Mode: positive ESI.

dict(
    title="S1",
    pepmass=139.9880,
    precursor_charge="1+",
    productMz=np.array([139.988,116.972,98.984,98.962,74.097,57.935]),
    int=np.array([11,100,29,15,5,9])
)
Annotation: Likely inorganic or metal-containing ion. Confidence 0.80. Retention time: 665 s.

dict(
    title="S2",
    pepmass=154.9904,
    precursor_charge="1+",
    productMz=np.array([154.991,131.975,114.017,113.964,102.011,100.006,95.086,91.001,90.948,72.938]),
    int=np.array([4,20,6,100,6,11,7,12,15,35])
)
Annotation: Likely inorganic or metal-containing ion. Confidence 0.80. Retention time: 665 s.

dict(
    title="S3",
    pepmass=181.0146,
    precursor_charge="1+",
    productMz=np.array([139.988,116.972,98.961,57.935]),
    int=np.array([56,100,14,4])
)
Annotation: Likely inorganic or metal-containing ion. Confidence 0.80. Retention time: 669 s.

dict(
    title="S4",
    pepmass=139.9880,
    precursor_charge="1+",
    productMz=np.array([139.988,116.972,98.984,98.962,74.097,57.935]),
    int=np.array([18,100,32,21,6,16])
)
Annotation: Likely inorganic or metal-containing ion. Confidence 0.80. Retention time: 672 s.

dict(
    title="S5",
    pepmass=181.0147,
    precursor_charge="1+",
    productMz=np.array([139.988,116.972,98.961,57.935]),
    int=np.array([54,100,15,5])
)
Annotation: Likely inorganic or metal-containing ion. Confidence 0.80. Retention time: 675 s.

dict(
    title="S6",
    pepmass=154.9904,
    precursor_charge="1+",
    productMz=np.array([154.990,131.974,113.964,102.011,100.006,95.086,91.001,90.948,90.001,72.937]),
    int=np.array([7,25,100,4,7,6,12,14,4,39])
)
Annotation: Likely inorganic or metal-containing ion. Confidence 0.80. Retention time: 675 s.

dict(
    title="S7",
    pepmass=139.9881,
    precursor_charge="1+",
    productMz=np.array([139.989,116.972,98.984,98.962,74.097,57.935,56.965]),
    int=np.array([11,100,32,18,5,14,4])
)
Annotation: Likely inorganic or metal-containing ion. Confidence 0.80. Retention time: 677 s.

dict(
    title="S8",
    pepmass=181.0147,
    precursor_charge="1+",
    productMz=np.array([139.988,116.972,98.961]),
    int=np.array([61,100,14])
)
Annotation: Likely inorganic or metal-containing ion. Confidence 0.80. Retention time: 680 s.

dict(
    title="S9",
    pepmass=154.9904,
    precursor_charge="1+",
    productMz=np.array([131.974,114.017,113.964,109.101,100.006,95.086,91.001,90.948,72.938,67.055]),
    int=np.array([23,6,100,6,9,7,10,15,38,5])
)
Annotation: Likely inorganic or metal-containing ion. Confidence 0.80. Retention time: 681 s.

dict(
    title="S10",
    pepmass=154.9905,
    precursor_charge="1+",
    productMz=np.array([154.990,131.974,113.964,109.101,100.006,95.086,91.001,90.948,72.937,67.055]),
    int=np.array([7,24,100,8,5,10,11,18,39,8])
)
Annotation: Likely inorganic or metal-containing ion. Confidence 0.80. Retention time: 686 s.

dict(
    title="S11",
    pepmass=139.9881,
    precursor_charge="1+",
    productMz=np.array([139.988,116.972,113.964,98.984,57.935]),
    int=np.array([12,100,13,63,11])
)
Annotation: Likely inorganic or metal-containing ion. Confidence 0.80. Retention time: 691 s.

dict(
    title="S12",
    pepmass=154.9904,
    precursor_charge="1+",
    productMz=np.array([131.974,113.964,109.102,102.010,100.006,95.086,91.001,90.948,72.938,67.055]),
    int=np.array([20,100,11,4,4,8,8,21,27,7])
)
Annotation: Likely inorganic or metal-containing ion. Confidence 0.80. Retention time: 691 s.

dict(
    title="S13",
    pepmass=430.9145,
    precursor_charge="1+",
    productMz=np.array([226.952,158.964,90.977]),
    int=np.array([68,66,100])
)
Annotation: Likely salt cluster ion: C6H6O12Na7+. Confidence 0.84. Retention time: 692 s.

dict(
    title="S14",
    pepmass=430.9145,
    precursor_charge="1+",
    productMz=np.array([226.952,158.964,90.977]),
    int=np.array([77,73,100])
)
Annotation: Likely salt cluster ion: C6H6O12Na7+. Confidence 0.84. Retention time: 697 s.

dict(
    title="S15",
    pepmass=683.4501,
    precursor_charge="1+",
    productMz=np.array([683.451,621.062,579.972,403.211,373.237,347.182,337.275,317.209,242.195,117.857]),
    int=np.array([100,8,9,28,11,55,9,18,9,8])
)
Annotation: Candidate ion formulas, none certain: C39H64NaO8+ (54% of fragment height). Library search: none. Retention time: 728 s.

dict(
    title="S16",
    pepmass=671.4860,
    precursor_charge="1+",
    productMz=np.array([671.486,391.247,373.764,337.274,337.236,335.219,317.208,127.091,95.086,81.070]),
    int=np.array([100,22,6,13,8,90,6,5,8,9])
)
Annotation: Candidate ion formulas, none certain: C39H68NaO7+ (74% of fragment height). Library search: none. Retention time: 749 s.

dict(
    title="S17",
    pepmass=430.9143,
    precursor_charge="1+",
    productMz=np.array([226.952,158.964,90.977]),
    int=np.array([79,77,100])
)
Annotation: Likely salt cluster ion: C6H6O12Na7+. Confidence 0.84. Retention time: 753 s.

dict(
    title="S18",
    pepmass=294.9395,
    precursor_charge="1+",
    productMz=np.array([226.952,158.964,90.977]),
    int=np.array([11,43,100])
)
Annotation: Likely inorganic or metal-containing ion. Confidence 0.80. Retention time: 753 s.

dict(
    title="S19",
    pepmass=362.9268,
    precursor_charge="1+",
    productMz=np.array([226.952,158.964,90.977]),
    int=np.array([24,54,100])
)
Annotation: Likely inorganic or metal-containing ion. Confidence 0.80. Retention time: 764 s.

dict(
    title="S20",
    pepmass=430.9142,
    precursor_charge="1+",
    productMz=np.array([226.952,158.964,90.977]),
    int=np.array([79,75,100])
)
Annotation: Likely salt cluster ion: C6H6O12Na7+. Confidence 0.84. Retention time: 768 s.

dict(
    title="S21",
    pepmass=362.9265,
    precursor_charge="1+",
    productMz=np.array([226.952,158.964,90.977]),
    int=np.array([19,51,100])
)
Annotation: Likely inorganic or metal-containing ion. Confidence 0.80. Retention time: 769 s.

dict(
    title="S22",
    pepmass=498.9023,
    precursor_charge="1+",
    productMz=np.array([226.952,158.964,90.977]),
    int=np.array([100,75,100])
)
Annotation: Likely salt cluster ion: C7H3O10F6Na6+. Confidence 0.96. Retention time: 771 s.

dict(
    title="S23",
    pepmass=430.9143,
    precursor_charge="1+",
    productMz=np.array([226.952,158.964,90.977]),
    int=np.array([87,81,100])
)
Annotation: Likely salt cluster ion: C6H6O12Na7+. Confidence 0.84. Retention time: 773 s.

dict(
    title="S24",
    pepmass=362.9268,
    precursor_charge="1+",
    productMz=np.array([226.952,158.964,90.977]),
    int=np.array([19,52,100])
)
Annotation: Likely inorganic or metal-containing ion. Confidence 0.80. Retention time: 774 s.

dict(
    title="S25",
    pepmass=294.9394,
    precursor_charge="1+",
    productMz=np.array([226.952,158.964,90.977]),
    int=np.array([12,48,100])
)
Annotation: Likely inorganic or metal-containing ion. Confidence 0.80. Retention time: 775 s.

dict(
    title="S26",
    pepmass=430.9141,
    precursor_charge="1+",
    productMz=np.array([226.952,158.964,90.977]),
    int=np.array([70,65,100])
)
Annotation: Likely salt cluster ion: C6H6O12Na7+. Confidence 0.84. Retention time: 778 s.

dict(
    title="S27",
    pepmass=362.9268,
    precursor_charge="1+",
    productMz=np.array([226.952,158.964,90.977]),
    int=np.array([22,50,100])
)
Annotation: Likely inorganic or metal-containing ion. Confidence 0.80. Retention time: 780 s.

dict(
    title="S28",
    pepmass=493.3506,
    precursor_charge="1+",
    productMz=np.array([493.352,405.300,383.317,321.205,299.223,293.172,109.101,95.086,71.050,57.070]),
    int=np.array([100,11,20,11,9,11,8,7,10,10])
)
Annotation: C27H50NaO6+; most likely C27H50O6 as [M+Na]+. No structure assigned. Confidence 0.73. Retention time: 781 s.
Peak formulas, by exact mass: 493.352 C27H50NaO6+ (precursor); 405.300 C25H41O4+ (C2H9NaO2 lost); 299.223 C17H31O4+; 109.101 C8H13+; 95.086 C7H11+; 71.050 C4H7O+; 57.070 C4H9+

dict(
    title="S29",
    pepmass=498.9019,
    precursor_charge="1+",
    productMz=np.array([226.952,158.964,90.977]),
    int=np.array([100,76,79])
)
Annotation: Likely salt cluster ion: C7H3O10F6Na6+. Confidence 0.96. Retention time: 781 s.

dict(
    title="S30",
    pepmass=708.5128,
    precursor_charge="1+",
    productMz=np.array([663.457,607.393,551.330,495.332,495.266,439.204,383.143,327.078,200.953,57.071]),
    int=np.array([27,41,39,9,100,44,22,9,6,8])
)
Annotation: Candidate ion formulas, none certain: C44H71NO4P+ (74% of fragment height). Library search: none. Retention time: 783 s.

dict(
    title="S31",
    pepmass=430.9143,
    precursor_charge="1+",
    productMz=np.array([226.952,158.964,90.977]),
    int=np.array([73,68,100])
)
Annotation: Likely salt cluster ion: C6H6O12Na7+. Confidence 0.84. Retention time: 784 s.

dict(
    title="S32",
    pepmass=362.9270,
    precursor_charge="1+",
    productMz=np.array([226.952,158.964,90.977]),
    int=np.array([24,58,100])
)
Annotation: Likely inorganic or metal-containing ion. Confidence 0.80. Retention time: 785 s.

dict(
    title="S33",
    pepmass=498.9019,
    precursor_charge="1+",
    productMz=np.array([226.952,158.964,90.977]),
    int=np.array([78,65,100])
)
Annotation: Likely salt cluster ion: C7H3O10F6Na6+. Confidence 0.96. Retention time: 787 s.

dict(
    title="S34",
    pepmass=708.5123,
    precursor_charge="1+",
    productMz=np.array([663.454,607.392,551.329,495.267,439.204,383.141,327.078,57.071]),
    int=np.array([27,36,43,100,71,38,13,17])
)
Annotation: Neutral losses: C2H7N to 663.454. Candidate ion formulas, none certain: C44H71NO4P+ (76% of fragment height). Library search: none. Retention time: 788 s.

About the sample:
Instrument: Q Exactive
Run details: extract: methanol-water 1:1; material: Burger; method: reverse phase C18, positive ESI, Q Exactive
Study: Burger ingredients common human diet
